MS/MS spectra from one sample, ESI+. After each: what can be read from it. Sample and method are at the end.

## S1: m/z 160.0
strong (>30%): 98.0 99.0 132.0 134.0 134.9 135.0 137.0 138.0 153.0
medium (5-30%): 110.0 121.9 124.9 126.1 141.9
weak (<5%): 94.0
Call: Likely inorganic or metal-containing ion. Eluted at 2.5 min.

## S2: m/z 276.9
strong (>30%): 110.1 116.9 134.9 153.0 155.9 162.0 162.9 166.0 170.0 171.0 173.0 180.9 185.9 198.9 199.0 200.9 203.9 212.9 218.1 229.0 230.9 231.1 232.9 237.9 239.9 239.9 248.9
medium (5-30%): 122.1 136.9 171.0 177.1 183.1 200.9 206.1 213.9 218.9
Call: Likely inorganic or metal-containing ion. Eluted at 2.5 min.

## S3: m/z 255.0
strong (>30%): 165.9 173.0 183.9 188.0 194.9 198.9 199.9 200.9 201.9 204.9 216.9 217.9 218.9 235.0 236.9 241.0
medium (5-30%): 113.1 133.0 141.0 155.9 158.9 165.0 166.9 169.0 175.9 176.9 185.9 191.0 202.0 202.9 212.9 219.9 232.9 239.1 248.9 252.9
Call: Likely inorganic or metal-containing ion. Eluted at 2.5 min.

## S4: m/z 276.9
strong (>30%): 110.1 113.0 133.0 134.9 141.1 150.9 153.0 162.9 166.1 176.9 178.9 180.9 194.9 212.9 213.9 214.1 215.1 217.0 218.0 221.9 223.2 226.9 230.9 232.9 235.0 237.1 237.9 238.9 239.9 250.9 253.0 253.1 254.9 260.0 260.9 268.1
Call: Likely inorganic or metal-containing ion. Eluted at 2.5 min.

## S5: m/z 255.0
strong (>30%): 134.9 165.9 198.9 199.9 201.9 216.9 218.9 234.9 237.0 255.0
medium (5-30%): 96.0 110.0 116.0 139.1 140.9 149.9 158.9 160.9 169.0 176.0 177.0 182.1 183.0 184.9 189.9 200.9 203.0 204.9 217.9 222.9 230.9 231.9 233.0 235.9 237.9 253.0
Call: Likely inorganic or metal-containing ion. Eluted at 2.5 min.

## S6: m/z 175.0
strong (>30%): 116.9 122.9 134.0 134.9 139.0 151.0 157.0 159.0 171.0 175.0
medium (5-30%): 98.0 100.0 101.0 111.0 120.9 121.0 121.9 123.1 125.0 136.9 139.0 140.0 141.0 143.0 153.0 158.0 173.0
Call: Likely inorganic or metal-containing ion. Eluted at 2.6 min.

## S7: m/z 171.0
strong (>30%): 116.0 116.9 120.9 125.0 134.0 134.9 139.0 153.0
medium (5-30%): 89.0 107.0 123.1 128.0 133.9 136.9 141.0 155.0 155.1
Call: Likely inorganic or metal-containing ion. Eluted at 2.7 min.

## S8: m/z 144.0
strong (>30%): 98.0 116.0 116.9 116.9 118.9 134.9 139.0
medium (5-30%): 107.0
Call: Likely inorganic or metal-containing ion. Eluted at 2.7 min.

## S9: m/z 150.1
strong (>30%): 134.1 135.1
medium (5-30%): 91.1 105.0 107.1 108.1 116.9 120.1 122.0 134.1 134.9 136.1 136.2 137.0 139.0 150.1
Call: Ion formula C10H16N+; adduct and structure open. This scan alone may not settle the call. Eluted at 2.9 min.

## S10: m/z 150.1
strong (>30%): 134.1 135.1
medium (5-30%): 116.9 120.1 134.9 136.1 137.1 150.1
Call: Tentative composition C10H16N+. Eluted at 2.9 min.

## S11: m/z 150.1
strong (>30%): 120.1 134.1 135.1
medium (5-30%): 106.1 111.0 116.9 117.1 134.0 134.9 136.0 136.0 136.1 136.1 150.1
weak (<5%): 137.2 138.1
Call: Tentative composition C10H16N+. This scan alone may not settle the call. Eluted at 2.9 min.

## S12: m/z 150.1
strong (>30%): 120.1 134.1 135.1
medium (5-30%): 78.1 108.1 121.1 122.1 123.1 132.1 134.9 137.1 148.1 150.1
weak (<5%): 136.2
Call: Tentative composition C10H16N+. This scan alone may not settle the call. Eluted at 3.0 min.

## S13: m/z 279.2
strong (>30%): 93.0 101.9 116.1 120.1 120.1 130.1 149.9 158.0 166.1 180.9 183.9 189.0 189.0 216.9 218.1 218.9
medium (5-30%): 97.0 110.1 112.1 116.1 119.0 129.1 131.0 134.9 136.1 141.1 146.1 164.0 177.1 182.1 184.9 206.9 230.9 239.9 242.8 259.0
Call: Tentative composition C15H23N2O3+. This scan alone may not settle the call. Eluted at 3.1 min.

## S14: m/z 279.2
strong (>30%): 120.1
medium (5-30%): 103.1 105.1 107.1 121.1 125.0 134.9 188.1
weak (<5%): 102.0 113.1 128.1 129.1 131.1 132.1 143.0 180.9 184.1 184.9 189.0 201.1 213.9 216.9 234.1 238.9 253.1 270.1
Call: Tentatively Phenylalanylisoleucine, CCC(C)C(NC(=O)C(N)Cc1ccccc1)C(=O)O or a related isomer (C15H22N2O3, [M+H]+). Eluted at 3.2 min.

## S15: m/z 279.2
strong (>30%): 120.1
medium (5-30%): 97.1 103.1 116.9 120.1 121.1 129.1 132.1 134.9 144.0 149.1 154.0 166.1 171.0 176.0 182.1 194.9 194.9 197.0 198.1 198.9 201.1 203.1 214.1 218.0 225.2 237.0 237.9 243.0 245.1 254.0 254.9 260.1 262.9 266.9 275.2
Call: Tentative composition C15H23N2O3+. Class: Carboxylic acids and derivatives. Eluted at 3.2 min.

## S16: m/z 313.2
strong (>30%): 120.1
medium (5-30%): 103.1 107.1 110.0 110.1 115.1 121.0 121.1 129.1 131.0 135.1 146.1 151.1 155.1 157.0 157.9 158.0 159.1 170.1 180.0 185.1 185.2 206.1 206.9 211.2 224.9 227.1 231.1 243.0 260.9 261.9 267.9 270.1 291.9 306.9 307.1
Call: Tentatively Phe-Phe, NC(Cc1ccccc1)C(=O)NC(Cc1ccccc1)C(=O)O or a related isomer (C18H20N2O3, [M+H]+). This scan alone may not settle the call. Eluted at 3.3 min.
Candidates for C18H20N2O3 [M+H]+, with the chance of each: Phe-Phe, NC(Cc1ccccc1)C(=O)NC(Cc1ccccc1)C(=O)O: 52% | something else: 48%

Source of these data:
Source: Homo sapiens
Instrument: maXis
Study design: Longitudinal sputum samples from a single cystic fibrosis patient over about four years, covering four pulmonary exacerbation events. The study asks whether lipids and other metabolites track exacerbation, treatment and stable states in this individual.
Preparation in this study: Sputum extracted sequentially with ethyl acetate then methanol, dried, redissolved in methanol. Bruker maXis qTOF, water/acetonitrile gradient with 0.1% formic acid, positive mode data-dependent MS/MS.
Method: maXis qTOF, positive mode
Clinical group: cystic fibrosis
Material: sputum
Extract: ethyl acetate then methanol
Data set: 4y longitudinal
